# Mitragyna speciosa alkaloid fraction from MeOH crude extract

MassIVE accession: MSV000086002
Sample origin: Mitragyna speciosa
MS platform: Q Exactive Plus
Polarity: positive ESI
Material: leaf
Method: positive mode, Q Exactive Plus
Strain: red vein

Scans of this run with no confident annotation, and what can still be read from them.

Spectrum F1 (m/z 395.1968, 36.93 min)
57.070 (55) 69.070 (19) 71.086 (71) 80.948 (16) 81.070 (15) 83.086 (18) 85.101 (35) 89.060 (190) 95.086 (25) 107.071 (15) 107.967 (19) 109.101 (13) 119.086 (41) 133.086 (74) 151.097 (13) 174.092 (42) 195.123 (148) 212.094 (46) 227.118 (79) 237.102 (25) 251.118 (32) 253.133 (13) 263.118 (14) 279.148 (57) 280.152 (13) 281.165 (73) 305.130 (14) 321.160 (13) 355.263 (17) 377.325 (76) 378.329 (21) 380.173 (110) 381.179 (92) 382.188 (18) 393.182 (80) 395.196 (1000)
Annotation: Likely formula C23H26N2O4 ([M+H]+, ion C23H27N2O4+). (p = 0.88).
Fragment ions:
57.070: C4H9+
69.070: C5H9+
71.086: C5H11+
81.070: C6H9+
83.086: C6H11+
85.101: C6H13+
95.086: C7H11+
107.071: C4H11O3+
109.101: C8H13+
119.086: C9H11+
151.097: C6H15O4+
174.092: C11H12NO+
212.094: C13H12N2O+•
227.118: C14H15N2O+
237.102: C15H13N2O+
251.118: C16H15N2O+
253.133: C16H17N2O+
263.118: C17H15N2O+
279.148: C18H19N2O+
281.165: C18H21N2O+
305.130: C19H17N2O2+
321.160: C20H21N2O2+
380.173: C22H24N2O4+•
381.179: C22H25N2O4+
395.196: C23H27N2O4+ (precursor)

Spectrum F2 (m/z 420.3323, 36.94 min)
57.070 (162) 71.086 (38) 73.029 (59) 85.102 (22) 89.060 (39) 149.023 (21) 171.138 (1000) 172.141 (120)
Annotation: [M+NH4]+ of C22H42O6, probably Triethylene glycol bis(2-ethylhexanoate), CCCCC(CC)C(=O)OCCOCCOCCOC(=O)C(CC)CCCC. (p = 0.86).
Candidates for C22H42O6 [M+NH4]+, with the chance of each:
Triethylene glycol bis(2-ethylhexanoate), CCCCC(CC)C(=O)OCCOCCOCCOC(=O)C(CC)CCCC 0.86
something else 0.14
Fragment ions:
57.070: C4H9+ from *CCCC
73.029: C3H5O2+
171.138: C10H19O2+ from *CCOC(=O)C(CC)CCCC

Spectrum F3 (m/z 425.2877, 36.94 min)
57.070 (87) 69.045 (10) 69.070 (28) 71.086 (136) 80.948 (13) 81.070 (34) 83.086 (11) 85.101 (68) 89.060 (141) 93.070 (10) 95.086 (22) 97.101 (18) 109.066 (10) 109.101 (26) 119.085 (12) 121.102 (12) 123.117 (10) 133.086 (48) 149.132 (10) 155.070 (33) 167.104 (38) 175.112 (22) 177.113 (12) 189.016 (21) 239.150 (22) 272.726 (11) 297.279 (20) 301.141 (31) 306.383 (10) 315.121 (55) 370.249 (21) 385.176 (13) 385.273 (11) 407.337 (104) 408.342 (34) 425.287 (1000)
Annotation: [M+Na]+ of C22H42O6, probably Triethylene glycol bis(2-ethylhexanoate), CCCCC(CC)C(=O)OCCOCCOCCOC(=O)C(CC)CCCC. This ion alone may not settle the call. (p = 0.80).
Fragment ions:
57.070: C4H9+ from *CCCC
69.070: C5H9+
71.086: C5H11+
81.070: C6H9+
83.086: C6H11+
85.101: C6H13+
93.070: C7H9+
95.086: C7H11+
97.101: C7H13+
109.066: C7H9O+
109.101: C8H13+
119.085: C9H11+
121.102: C9H13+
123.117: C9H15+
149.132: C11H17+
155.070: C8H11O3+
167.104: C8H16NaO2+
175.112: C12H15O+
239.150: C10H23O6+
297.279: C19H37O2+
425.287: C22H42NaO6+ (precursor)

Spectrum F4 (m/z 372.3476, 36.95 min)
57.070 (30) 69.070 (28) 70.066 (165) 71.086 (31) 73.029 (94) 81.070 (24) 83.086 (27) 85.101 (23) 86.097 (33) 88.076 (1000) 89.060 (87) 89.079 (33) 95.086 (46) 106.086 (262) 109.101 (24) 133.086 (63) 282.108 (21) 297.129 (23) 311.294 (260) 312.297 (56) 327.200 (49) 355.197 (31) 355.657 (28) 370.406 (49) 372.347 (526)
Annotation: Likely formula C22H45NO3 ([M+H]+, ion C22H46NO3+). (p = 0.87).
Candidates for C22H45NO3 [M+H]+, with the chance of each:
N,N-bis(2-hydroxyethyl)octadecanamide, CCCCCCCCCCCCCCCCCC(=O)N(CCO)CCO 0.30
2-(2-hydroxyethylamino)ethyl octadecanoate, CCCCCCCCCCCCCCCCCC(=O)OCCNCCO 0.07
something else 0.63
Fragment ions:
70.066: C4H8N+
73.029: C3H5O2+
88.076: C4H10NO+
95.086: C7H11+
106.086: C4H12NO2+
311.294: C20H39O2+
372.347: C22H46NO3+ (precursor)

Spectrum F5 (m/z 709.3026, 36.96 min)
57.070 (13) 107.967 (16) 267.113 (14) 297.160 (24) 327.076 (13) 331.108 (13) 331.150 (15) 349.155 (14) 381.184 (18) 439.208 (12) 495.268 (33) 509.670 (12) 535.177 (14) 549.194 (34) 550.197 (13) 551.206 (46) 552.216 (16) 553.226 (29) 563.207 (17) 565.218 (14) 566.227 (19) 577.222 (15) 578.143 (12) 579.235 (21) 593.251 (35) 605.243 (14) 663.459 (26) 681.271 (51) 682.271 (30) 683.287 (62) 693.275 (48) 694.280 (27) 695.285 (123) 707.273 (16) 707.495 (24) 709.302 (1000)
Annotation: Neutral losses: C2H4 to 681.271. Fragments with one fitting formula: 57.070 C4H9+.

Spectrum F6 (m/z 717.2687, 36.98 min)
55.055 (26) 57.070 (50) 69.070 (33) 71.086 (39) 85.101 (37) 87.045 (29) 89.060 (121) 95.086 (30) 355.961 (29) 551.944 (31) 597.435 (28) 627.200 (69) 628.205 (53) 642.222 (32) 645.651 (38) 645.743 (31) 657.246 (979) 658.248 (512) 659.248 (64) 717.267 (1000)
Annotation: Neutral losses: C2H4O2 to 657.246. Fragments with one fitting formula: 89.060 C4H9O2+, 57.070 C4H9+.

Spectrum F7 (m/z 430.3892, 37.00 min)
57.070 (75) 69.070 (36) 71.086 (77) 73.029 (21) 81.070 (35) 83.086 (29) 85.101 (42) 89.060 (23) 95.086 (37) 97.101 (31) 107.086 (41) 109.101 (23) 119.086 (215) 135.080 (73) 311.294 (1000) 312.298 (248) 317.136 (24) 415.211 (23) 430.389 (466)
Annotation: Tentatively bis(2-hydroxyethyl)-methyl-(2-octadecanoyloxyethyl)azanium, CCCCCCCCCCCCCCCCCC(=O)OCC[N+](C)(CCO)CCO or a related isomer (C25H52NO4, [M]+). (p = 0.57).
Candidates, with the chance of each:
bis(2-hydroxyethyl)-methyl-(2-octadecanoyloxyethyl)azanium, CCCCCCCCCCCCCCCCCC(=O)OCC[N+](C)(CCO)CCO as [M]+ 0.57
2-(2-prop-2-enoxyethoxy)ethyl octadecanoate, C=CCOCCOCCOC(=O)CCCCCCCCCCCCCCCCC as [M+NH4]+ 0.04
2-[2-[2-(methylamino)ethoxy]ethoxy]ethyl octadecanoate, CCCCCCCCCCCCCCCCCC(=O)OCCOCCOCCNC as [M+H]+ 0.03
something else 0.36
Fragment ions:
57.070: C4H9+
71.086: C5H11+
85.101: C6H13+
107.086: C8H11+
119.086: C9H11+
135.080: C9H11O+
311.294: C20H39O2+
430.389: C25H52NO4+ (precursor)

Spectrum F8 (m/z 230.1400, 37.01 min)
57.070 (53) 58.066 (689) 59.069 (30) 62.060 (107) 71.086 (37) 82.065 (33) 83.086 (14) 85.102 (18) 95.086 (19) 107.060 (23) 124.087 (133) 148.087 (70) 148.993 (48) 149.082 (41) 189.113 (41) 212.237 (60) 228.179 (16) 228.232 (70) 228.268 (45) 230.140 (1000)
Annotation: Best ion formula, uncertain: C12H16N5+. (p = 0.64).
Candidates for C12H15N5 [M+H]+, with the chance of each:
Cc1cc(C)nc(Nc2nc(C)cc(C)n2)n1 0.13
Cc1cc(Nc2cc(C)nc(C)n2)nc(C)n1 0.13
Cc1cc(Nc2nc(C)cc(C)n2)nc(C)n1 (in silico) 0.04
something else 0.70
Fragment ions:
57.070: C4H9+
58.066: C3H8N+
71.086: C5H11+
82.065: C5H8N+
124.087: C6H10N3+
148.087: C8H10N3+
149.082: C7H9N4+
189.113: C10H13N4+
230.140: C12H16N5+ (precursor)

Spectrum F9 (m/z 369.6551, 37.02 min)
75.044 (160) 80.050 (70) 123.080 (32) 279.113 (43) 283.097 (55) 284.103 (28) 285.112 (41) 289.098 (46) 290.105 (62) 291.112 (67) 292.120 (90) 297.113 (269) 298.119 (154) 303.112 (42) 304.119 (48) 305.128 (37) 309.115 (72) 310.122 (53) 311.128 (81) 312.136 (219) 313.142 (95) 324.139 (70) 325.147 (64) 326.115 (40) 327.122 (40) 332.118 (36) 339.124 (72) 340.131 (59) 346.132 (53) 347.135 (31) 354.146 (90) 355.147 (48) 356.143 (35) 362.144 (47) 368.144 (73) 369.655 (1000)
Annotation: Fragments with one fitting formula: 80.050 C5H6N+, 75.044 C3H7O2+.

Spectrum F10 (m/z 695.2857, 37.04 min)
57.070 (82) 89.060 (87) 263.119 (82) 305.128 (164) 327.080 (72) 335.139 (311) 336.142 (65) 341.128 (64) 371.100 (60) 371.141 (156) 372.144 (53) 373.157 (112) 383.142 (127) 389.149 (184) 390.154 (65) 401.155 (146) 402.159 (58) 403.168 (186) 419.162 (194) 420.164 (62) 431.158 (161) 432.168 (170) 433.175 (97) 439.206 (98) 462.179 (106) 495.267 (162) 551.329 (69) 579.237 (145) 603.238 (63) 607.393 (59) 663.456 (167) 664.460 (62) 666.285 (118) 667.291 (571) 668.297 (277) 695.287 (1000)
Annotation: Neutral losses: CO to 667.291. Fragments with one fitting formula: 89.060 C4H9O2+, 57.070 C4H9+.

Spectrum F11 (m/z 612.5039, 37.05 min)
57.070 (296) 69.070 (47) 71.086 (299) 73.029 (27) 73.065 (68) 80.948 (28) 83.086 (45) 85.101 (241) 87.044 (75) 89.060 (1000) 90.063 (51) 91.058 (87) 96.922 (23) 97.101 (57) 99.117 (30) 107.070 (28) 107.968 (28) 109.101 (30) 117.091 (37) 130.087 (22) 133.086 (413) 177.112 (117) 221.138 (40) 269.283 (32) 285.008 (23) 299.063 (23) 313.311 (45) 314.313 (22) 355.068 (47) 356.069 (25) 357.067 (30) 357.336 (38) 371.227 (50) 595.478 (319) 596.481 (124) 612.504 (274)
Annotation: Tentatively CCCCCCCCCCCCCCCCOCCOCCOCCOCCOCCOCCOCCOCCO or a related isomer (C32H66O9, [M+NH4]+). (p = 0.51).
Candidates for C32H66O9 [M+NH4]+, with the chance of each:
CCCCCCCCCCCCCCCCOCCOCCOCCOCCOCCOCCOCCOCCO 0.51
something else 0.49
Fragment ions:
57.070: C4H9+
69.070: C5H9+
71.086: C5H11+
73.065: C4H9O+
83.086: C6H11+
85.101: C6H13+
87.044: C4H7O2+
97.101: C7H13+
313.311: C20H41O2+
371.227: C16H35O9+
595.478: C32H67O9+
612.504: C32H70NO9+ (precursor)

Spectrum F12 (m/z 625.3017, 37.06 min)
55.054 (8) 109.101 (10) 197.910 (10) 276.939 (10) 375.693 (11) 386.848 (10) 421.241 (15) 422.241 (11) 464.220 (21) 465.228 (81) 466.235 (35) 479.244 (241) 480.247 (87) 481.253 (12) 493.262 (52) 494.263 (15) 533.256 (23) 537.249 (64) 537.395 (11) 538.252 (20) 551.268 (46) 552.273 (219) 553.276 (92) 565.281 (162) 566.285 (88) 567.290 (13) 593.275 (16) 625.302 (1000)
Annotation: Likely formula C36H40N4O6 ([M+H]+, ion C36H41N4O6+). Likely class: Tetrapyrroles and derivatives. (p = 0.88).
Candidates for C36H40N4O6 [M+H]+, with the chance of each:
COC(=O)CCC1=C(C)c2cc3[nH]c(cc3C)cc3[nH]c(cc4nc(cc1n2)C(CCC(=O)OC)=C4C)c(CCC(=O)OC)c3C 0.10
COC(=O)CCC1=C(C)c2cc3[nH]c(cc4[nH]c(cc5nc(cc1n2)C(CCC(=O)OC)=C5C)c(=C(C)O)c4C)c(=C(C)O)c3C 0.03
something else 0.87
Fragment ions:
109.101: C8H13+
466.235: C26H32N3O5+
479.244: C30H31N4O2+
493.262: C31H33N4O2+
533.256: C33H33N4O3+
537.249: C32H33N4O4+
551.268: C33H35N4O4+
552.273: C35H38NO5+
565.281: C34H37N4O4+
593.275: C35H37N4O5+
625.302: C36H41N4O6+ (precursor)

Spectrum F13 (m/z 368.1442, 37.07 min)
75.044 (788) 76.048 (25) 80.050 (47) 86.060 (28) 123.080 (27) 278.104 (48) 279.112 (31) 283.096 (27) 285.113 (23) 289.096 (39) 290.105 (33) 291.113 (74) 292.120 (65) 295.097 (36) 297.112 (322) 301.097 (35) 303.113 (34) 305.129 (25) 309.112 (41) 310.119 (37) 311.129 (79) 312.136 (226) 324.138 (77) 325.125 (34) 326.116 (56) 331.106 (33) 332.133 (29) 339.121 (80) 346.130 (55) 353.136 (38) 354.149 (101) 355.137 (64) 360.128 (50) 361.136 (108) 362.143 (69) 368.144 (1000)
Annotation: Fragments with one fitting formula: 80.050 C5H6N+, 75.044 C3H7O2+.

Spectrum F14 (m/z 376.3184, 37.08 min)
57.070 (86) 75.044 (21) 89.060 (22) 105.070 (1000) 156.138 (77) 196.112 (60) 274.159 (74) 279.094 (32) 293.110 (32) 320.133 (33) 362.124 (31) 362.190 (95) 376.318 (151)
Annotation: Fragments with one fitting formula: 105.070 C8H9+, 57.070 C4H9+.

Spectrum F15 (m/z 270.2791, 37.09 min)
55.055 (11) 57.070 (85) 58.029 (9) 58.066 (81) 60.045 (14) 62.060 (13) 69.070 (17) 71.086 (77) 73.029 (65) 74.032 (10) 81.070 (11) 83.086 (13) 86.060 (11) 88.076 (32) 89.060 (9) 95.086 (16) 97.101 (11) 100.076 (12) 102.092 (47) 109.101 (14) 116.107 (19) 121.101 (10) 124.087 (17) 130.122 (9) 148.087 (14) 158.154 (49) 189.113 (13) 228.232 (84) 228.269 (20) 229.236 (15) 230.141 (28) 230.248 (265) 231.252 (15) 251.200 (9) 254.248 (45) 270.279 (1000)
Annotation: Best ion formula, uncertain: C17H36NO+. (p = 0.84).
Fragment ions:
55.055: C4H7+
57.070: C4H9+
58.066: C3H8N+
60.045: C2H6NO+
62.060: C2H8NO+
69.070: C5H9+
71.086: C5H11+
81.070: C6H9+
83.086: C6H11+
86.060: C4H8NO+
88.076: C4H10NO+
95.086: C7H11+
97.101: C7H13+
100.076: C5H10NO+
102.092: C5H12NO+
109.101: C8H13+
116.107: C6H14NO+
158.154: C9H20NO+
228.232: C14H30NO+
228.269: C15H34N+
230.248: C14H32NO+
254.248: C16H32NO+
270.279: C17H36NO+ (precursor)

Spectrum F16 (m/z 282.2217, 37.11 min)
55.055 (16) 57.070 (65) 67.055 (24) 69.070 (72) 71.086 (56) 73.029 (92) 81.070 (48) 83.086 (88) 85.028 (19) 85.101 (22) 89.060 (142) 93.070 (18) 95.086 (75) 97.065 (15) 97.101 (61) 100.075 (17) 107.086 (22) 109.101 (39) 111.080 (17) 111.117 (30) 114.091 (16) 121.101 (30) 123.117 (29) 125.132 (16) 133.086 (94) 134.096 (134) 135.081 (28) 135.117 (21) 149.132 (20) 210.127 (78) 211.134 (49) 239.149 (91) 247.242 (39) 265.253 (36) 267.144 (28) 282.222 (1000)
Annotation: Fragments with one fitting formula: 149.132 C11H17+, 135.117 C10H15+, 134.096 C9H12N+, 125.132 C9H17+, 123.117 C9H15+, 121.101 C9H13+, 111.117 C8H15+, 109.101 C8H13+, 107.086 C8H11+, 97.101 C7H13+, 95.086 C7H11+, 93.070 C7H9+, 85.101 C6H13+, 83.086 C6H11+, 81.070 C6H9+, 73.029 C3H5O2+, 71.086 C5H11+, 69.070 C5H9+, 67.055 C5H7+, 57.070 C4H9+, 55.055 C4H7+.
